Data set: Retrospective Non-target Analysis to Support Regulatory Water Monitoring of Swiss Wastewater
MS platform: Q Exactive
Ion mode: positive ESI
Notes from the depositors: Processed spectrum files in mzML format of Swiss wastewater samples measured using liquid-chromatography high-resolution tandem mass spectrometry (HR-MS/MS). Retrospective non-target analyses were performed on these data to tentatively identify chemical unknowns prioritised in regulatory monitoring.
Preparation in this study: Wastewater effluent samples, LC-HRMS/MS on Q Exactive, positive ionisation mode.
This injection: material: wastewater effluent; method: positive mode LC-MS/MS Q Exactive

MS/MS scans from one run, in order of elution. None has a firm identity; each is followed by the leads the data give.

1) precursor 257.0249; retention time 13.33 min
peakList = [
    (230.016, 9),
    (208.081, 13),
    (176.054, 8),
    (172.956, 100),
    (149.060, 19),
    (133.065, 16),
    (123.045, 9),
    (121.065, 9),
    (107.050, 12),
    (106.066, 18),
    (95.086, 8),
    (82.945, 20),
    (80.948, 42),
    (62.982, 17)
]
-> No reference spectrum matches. No formula scored well. Small ions: 123.045 C7H7O2+, 121.065 C8H9O+, 107.050 C7H7O+, 106.066 C7H8N+.

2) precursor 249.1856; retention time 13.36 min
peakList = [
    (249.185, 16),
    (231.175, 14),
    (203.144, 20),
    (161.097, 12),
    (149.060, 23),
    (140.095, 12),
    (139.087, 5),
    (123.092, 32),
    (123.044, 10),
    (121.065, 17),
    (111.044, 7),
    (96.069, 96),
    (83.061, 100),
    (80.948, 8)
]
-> Best ion formula, uncertain: C16H25O2+. This spectrum alone may not be enough to confirm it.

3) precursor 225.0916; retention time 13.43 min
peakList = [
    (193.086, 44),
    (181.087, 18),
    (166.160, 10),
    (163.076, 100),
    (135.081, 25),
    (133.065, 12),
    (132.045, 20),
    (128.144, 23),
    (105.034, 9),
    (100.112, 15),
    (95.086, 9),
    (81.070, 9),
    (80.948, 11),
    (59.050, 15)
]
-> C15H13O2+; most likely C15H12O2 as [M+H]+. No structure assigned.

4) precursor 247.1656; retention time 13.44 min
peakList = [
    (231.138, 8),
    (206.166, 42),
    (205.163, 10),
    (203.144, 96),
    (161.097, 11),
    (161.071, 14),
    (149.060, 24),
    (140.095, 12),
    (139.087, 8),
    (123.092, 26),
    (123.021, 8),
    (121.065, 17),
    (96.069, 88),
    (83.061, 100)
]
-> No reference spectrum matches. No formula scored well. Small ions: 83.061 C4H7N2+.

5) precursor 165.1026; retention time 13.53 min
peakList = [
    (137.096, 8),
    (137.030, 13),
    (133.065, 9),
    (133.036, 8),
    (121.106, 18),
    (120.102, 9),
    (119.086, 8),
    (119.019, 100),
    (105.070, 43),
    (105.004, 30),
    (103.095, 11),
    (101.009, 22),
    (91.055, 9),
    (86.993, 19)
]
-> Best ion formula, uncertain: C9H13N2O+. This spectrum alone may not be enough to confirm it.

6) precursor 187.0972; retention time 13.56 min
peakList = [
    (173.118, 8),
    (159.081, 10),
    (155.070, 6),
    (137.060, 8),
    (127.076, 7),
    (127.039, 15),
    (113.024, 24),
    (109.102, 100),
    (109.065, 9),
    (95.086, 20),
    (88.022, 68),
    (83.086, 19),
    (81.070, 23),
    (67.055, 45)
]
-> C9H15O4+; most likely C9H14O4 as [M+H]+. No structure assigned. (p = 0.87).
Peaks:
- 67.055 C5H7+
- 81.070 C6H9+
- 83.086 C6H11+
- 95.086 C7H11+ (loss of C2H4O4)
- 109.065 C7H9O+ (loss of C2H6O3)
- 109.102 C8H13+ (loss of CH2O4)
- 113.024 C5H5O3+ (loss of C4H10O)
- 127.039 C6H7O3+ (loss of C3H8O)
- 127.076 C7H11O2+ (loss of C2H4O2)
- 137.060 C8H9O2+ (loss of CH6O2)
- 155.070 C8H11O3+ (loss of CH4O)

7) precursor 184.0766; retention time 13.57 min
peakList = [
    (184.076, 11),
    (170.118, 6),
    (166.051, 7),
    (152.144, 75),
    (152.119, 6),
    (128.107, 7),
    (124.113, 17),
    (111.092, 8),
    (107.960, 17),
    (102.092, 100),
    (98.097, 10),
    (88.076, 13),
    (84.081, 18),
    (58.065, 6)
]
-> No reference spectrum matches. No formula scored well. Small ions: 111.092 C6H11N2+, 88.076 C4H10NO+, 58.065 C3H8N+.

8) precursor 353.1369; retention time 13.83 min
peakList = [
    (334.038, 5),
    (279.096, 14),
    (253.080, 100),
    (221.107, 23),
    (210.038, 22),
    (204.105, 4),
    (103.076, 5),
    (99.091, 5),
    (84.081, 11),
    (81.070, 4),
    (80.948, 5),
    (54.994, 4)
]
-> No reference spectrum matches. No formula scored well. Small ions: 103.076 C5H11O2+, 84.081 C5H10N+.

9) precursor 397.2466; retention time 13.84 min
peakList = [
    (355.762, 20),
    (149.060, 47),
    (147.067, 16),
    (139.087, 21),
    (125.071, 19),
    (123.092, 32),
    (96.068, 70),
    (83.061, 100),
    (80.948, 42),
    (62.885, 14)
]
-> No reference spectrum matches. No formula scored well. Small ions: 147.067 C7H7N4+, 139.087 C7H11N2O+, 125.071 C6H9N2O+, 123.092 C7H11N2+, 83.061 C4H7N2+.

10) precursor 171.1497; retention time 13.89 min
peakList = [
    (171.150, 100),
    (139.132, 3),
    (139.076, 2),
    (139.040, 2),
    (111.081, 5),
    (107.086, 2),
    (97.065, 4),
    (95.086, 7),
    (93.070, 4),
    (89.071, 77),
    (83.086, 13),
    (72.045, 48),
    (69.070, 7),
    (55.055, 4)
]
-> [M+H]+ of C9H18N2O; best candidate, uncertain: 3-Cyclohexyl-1,1-dimethylurea, CN(C)C(=O)NC1CCCCC1. (p = 0.63).
Peaks:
- 55.055 C4H7+
- 69.070 C5H9+
- 72.045 C3H6NO+ (loss of C6H13N)
- 83.086 C6H11+ (loss of C3H8N2O)
- 89.071 C3H9N2O+ (loss of C6H10)
- 93.070 C7H9+ (loss of C2H10N2O)
- 95.086 C7H11+ (loss of C2H8N2O)
- 97.065 C6H9O+ (loss of C3H10N2)
- 111.081 C7H11O+ (loss of C2H8N2)
- 171.150 precursor
Structure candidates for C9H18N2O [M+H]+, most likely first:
- 3-Cyclohexyl-1,1-dimethylurea, CN(C)C(=O)NC1CCCCC1: 63%
- none of these: 37%

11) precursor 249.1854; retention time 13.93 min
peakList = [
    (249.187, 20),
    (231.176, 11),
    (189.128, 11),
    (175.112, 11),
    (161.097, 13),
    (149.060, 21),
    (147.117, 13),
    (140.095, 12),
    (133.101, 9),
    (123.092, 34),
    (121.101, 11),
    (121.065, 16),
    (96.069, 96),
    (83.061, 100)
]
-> The ion is C16H25O2+. A better scan would help confirm this.

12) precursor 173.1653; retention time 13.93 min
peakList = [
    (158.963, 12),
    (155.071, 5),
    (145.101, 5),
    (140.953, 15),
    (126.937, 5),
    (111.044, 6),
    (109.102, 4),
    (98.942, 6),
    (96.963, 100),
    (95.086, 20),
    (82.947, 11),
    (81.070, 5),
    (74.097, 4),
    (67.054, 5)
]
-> C9H21N2O+; most likely C9H20N2O as [M+H]+. No structure assigned. Much of the strong signal is not assigned to this ion.

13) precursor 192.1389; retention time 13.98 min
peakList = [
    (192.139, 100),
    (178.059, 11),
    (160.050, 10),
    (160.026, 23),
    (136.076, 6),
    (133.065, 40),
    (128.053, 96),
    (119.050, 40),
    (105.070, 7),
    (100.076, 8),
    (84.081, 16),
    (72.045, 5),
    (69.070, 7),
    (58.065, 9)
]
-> The ion is C12H18NO+.

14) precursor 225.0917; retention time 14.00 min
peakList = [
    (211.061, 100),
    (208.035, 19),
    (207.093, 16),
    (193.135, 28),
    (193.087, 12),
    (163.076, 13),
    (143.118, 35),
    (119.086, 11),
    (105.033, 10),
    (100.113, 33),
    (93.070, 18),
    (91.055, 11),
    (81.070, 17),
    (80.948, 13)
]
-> Best ion formula, uncertain: C15H13O2+. This spectrum alone may not be enough to confirm it. Much of the strong signal is not assigned to this ion.

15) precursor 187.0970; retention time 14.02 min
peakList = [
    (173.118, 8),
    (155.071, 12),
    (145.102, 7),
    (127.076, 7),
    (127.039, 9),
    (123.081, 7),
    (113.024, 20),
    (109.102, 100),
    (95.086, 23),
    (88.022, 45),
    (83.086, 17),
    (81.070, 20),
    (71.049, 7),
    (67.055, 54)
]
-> C9H15O4+; most likely C9H14O4 as [M+H]+. No structure assigned. (p = 0.88).
Peaks:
- 67.055 C5H7+
- 71.049 C4H7O+
- 81.070 C6H9+
- 83.086 C6H11+
- 95.086 C7H11+ (loss of C2H4O4)
- 109.102 C8H13+ (loss of CH2O4)
- 113.024 C5H5O3+ (loss of C4H10O)
- 123.081 C8H11O+ (loss of CH2O2 + H2O)
- 127.039 C6H7O3+ (loss of C3H8O)
- 127.076 C7H11O2+ (loss of C2H4O2)
- 155.071 C8H11O3+ (loss of CH4O)

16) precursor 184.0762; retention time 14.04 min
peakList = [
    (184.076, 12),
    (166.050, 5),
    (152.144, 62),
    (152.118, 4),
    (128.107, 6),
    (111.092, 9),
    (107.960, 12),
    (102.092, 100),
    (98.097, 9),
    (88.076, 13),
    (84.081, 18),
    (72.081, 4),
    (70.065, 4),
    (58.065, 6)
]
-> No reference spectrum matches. No formula scored well. Small ions: 111.092 C6H11N2+, 88.076 C4H10NO+, 58.065 C3H8N+.

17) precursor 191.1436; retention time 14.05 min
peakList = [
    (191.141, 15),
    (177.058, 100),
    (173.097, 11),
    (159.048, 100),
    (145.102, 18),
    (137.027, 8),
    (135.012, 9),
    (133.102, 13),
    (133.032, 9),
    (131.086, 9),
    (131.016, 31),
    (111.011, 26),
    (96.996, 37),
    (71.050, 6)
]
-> Best ion formula, uncertain: C13H19O+. Much of the strong signal is not assigned to this ion.

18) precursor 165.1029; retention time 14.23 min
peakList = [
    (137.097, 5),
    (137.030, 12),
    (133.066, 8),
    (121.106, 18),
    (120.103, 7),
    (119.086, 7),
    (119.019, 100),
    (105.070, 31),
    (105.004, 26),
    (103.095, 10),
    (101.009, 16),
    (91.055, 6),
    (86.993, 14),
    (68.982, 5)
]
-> Best ion formula, uncertain: C9H13N2O+. This spectrum alone may not be enough to confirm it.

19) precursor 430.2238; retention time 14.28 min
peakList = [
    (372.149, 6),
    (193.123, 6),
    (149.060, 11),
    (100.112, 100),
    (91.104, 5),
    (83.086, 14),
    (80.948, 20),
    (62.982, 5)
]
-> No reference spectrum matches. Ranked ion formulas (unconfirmed): C24H32NO6+ (score 0.74, explains 63%). Assuming C24H32NO6+: main product ions: 193.123 C12H17O2+, 149.060 C9H9O2+, 100.112 C6H14N+, 83.086 C6H11+.

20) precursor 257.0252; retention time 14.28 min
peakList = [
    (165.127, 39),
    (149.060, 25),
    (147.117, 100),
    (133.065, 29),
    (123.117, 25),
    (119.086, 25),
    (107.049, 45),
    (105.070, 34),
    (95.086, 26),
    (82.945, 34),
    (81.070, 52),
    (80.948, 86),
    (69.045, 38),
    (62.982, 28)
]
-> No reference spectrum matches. No formula scored well.

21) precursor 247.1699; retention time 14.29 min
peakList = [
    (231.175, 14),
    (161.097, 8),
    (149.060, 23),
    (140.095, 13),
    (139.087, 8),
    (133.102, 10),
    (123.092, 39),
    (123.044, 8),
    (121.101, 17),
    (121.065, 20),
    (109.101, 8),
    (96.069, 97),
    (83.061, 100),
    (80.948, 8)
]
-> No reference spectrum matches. No formula scored well. Small ions: 133.102 C10H13+, 123.044 C7H7O2+, 121.101 C9H13+, 121.065 C8H9O+, 109.101 C8H13+, 83.061 C4H7N2+.

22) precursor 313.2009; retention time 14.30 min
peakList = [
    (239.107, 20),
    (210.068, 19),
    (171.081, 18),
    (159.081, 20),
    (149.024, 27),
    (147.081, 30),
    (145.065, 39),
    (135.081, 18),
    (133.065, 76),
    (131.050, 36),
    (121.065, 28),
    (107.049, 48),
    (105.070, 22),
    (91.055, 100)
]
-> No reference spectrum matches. No formula scored well. Small ions: 135.081 C9H11O+, 121.065 C8H9O+, 107.049 C7H7O+, 105.070 C8H9+, 91.055 C7H7+. Often a marker: 91.055 (benzyl or tropylium); isomers are possible.

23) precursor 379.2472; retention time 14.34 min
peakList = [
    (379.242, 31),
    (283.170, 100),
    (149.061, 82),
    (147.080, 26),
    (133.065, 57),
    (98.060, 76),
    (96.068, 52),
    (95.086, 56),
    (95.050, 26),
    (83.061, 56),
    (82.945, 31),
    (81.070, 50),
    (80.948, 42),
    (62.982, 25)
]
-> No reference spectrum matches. No formula scored well. Small ions: 147.080 C10H11O+, 133.065 C9H9O+, 98.060 C5H8NO+, 95.086 C7H11+, 95.050 C6H7O+, 83.061 C4H7N2+, 81.070 C6H9+.

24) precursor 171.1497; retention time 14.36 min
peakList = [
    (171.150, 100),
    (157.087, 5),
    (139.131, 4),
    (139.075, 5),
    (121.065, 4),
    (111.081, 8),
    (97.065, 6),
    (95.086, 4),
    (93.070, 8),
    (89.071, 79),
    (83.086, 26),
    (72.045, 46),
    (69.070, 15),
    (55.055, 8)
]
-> [M+H]+ of C9H18N2O; best candidate, uncertain: 3-Cyclohexyl-1,1-dimethylurea, CN(C)C(=O)NC1CCCCC1. (p = 0.60).
Peaks:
- 55.055 C4H7+
- 69.070 C5H9+
- 72.045 C3H6NO+ (loss of C6H13N)
- 83.086 C6H11+ (loss of C3H8N2O)
- 89.071 C3H9N2O+ (loss of C6H10)
- 93.070 C7H9+ (loss of C2H10N2O)
- 95.086 C7H11+ (loss of C2H8N2O)
- 97.065 C6H9O+ (loss of C3H10N2)
- 111.081 C7H11O+ (loss of C2H8N2)
- 171.150 precursor
Structure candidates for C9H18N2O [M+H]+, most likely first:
- 3-Cyclohexyl-1,1-dimethylurea, CN(C)C(=O)NC1CCCCC1: 60%
- none of these: 40%

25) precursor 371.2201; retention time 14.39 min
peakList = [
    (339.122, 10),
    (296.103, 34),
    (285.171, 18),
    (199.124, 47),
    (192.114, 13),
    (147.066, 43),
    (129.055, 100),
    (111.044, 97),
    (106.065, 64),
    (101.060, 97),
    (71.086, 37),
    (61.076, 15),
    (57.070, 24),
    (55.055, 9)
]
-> Best ion formula, uncertain: C19H27N6O2+. (p = 0.79).
Peaks:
- 55.055 C4H7+
- 57.070 C4H9+
- 61.076 C2H9N2+
- 71.086 C5H11+
- 101.060 C5H9O2+
- 106.065 C7H8N+
- 111.044 C6H7O2+
- 192.114 C10H14N3O+
- 199.124 C13H15N2+
- 285.171 C16H21N4O+ (loss of C3H6N2O)

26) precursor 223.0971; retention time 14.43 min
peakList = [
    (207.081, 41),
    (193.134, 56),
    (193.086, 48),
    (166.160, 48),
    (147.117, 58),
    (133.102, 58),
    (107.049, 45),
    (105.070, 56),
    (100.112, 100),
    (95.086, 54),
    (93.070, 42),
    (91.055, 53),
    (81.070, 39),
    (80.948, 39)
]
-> C12H15O4+; most likely C12H14O4 as [M+H]+. No structure assigned. (p = 0.93).
Peaks:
- 81.070 C6H9+
- 91.055 C7H7+
- 93.070 C7H9+
- 95.086 C7H11+
- 105.070 C8H9+
- 107.049 C7H7O+
- 133.102 C10H13+ (loss of C2H2O4)
- 193.086 C11H13O3+ (loss of CH2O)

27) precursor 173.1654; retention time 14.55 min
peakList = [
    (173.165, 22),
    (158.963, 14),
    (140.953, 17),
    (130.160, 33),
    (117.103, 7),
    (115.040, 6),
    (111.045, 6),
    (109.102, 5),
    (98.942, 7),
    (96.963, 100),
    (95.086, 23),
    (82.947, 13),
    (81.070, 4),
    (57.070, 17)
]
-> C9H21N2O+; most likely C9H20N2O as [M+H]+. No structure assigned.

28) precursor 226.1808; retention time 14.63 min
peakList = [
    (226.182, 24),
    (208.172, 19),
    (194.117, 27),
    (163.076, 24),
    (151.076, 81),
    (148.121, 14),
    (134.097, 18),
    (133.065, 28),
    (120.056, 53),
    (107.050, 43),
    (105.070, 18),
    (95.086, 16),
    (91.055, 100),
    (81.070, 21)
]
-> C13H24NO2+; most likely C13H23NO2 as [M+H]+. No structure assigned.

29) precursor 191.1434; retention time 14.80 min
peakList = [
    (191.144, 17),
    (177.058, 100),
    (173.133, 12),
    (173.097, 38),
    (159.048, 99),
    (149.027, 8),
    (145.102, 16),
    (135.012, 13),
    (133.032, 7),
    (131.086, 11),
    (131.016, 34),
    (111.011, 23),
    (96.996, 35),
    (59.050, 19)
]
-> Best ion formula, uncertain: C13H19O+. Much of the strong signal is not assigned to this ion.
